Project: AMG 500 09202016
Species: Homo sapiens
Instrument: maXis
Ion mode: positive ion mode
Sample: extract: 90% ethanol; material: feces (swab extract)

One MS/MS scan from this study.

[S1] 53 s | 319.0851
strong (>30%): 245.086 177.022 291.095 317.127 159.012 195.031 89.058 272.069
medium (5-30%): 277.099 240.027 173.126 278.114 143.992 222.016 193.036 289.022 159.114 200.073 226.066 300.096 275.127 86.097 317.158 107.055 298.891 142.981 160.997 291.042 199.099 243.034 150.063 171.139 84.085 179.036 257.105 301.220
Neutral losses: C2H2O3 to 245.086. Low-mass fragments fit 86.097 C5H12N+. Often a marker: 86.097 (leucine or isoleucine immonium); isomers are possible. No confident formula. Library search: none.
